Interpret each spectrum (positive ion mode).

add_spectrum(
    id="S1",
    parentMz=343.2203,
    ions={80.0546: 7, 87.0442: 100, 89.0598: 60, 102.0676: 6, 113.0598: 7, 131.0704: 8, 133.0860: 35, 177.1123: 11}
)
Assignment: Low-mass fragments fit 133.0860 C6H13O3+, 131.0704 C6H11O3+, 113.0598 C6H9O2+, 89.0598 C4H9O2+, 87.0442 C4H7O2+. Often a marker: 133.0860 (polyethylene glycol unit), 89.0598 (polyethylene glycol unit); isomers are possible. Formula: undetermined. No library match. RT = 4.5 min

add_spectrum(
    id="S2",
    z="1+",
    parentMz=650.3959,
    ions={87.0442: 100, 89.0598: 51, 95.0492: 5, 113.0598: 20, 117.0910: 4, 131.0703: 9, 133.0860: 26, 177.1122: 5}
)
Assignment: [M+NH4]+ of C28H56O15, probably CC(=O)OCCOCCOCCOCCOCCOCCOCCOCCOCCOCCOCCOCCOCCO. Likely class: Carboxylic acids and derivatives. RT = 4.6 min.
Candidates for C28H56O15 [M+NH4]+, with the chance of each: 74% CC(=O)OCCOCCOCCOCCOCCOCCOCCOCCOCCOCCOCCOCCOCCO; 26% something else
Fragment ions: 87.0442 C4H7O2+; 89.0598 C4H9O2+; 95.0492 C6H7O+; 113.0598 C6H9O2+; 117.0910 C6H13O2+; 131.0703 C6H11O3+; 133.0860 C6H13O3+; 177.1122 C8H17O4+

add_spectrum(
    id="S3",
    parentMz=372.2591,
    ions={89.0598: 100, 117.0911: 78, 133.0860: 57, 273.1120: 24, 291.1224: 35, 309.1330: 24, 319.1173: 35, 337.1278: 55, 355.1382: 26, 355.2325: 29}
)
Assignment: Ion C16H38NO8+, likely [M+NH4]+ of C16H34O8; structure open. Much of the strong signal is not assigned to this ion. RT = 4.6 min

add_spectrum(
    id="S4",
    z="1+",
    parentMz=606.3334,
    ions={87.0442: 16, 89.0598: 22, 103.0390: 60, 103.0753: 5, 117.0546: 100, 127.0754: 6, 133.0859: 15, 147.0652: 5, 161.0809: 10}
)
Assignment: [M+NH4]+ of C25H48O15, probably COC(=O)COCCOCCOCCOCCOCCOCCOCCOCCOCCOCCOCC(=O)O. Likely class: Carboxylic acids and derivatives. RT = 5.2 min.
Candidates for C25H48O15 [M+NH4]+, with the chance of each: 71% COC(=O)COCCOCCOCCOCCOCCOCCOCCOCCOCCOCCOCC(=O)O; 29% something else
Fragment ions: 87.0442 C4H7O2+; 89.0598 C4H9O2+; 103.0390 C4H7O3+; 103.0753 C5H11O2+; 117.0546 C5H9O3+ from *CCOCC(=O)OC; 127.0754 C7H11O2+; 133.0859 C6H13O3+; 147.0652 C6H11O4+; 161.0809 C7H13O4+ from *CCOCCOCC(=O)OC

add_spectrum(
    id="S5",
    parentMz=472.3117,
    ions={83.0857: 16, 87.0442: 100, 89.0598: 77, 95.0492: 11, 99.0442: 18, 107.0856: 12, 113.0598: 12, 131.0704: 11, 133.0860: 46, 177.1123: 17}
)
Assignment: Ranked ion formulas (unconfirmed): C21H46NO10+ 0.64. The first would be C21H42O10 as [M+NH4]+. If C21H46NO10+: fragment formulas: 177.1123 C8H17O4+, 133.0860 C6H13O3+, 131.0704 C6H11O3+, 113.0598 C6H9O2+, 107.0856 C8H11+, 99.0442 C5H7O2+, 95.0492 C6H7O+, 89.0598 C4H9O2+, 87.0442 C4H7O2+, 83.0857 C6H11+. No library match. RT = 7.1 min

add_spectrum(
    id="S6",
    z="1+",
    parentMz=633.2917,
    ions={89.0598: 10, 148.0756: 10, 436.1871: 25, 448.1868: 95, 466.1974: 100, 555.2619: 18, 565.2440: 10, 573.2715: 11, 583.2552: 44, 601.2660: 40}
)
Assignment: Best ion formula, uncertain: C34H41N4O8+. The call may need more than this one scan. RT = 8.3 min.
Fragment ions: 148.0756 C9H10NO+; 436.1871 C24H26N3O5+; 448.1868 C25H26N3O5+; 466.1974 C25H28N3O6+; 565.2440 C33H33N4O5+; 573.2715 C32H37N4O6+; 583.2552 C33H35N4O6+; 601.2660 C33H37N4O7+

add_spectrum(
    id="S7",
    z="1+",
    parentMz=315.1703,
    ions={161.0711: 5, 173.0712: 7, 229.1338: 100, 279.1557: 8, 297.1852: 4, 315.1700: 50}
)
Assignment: Ion C18H23N2O3+, likely [M+H]+ of C18H22N2O3; structure open. RT = 8.8 min.
Fragment ions: 161.0711 C9H9N2O+; 173.0712 C10H9N2O+; 229.1338 C14H17N2O+; 315.1700 C18H23N2O3+ precursor

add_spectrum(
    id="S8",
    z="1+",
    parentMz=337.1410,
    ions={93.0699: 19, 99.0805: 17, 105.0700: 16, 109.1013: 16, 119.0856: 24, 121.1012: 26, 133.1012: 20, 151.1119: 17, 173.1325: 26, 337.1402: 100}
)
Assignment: Ion C19H22NaO4+, likely [M+Na]+ of C19H22O4; structure open. Another ion of the same compound would help confirm this. RT = 9.0 min.
Fragment ions: 93.0699 C7H9+; 99.0805 C6H11O+; 105.0700 C8H9+; 109.1013 C8H13+; 119.0856 C9H11+; 121.1012 C9H13+; 133.1012 C10H13+; 151.1119 C10H15O+; 173.1325 C13H17+; 337.1402 C19H22NaO4+ precursor

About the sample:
Source given for the study: environmental samples
Acquired on: Q Exactive
Study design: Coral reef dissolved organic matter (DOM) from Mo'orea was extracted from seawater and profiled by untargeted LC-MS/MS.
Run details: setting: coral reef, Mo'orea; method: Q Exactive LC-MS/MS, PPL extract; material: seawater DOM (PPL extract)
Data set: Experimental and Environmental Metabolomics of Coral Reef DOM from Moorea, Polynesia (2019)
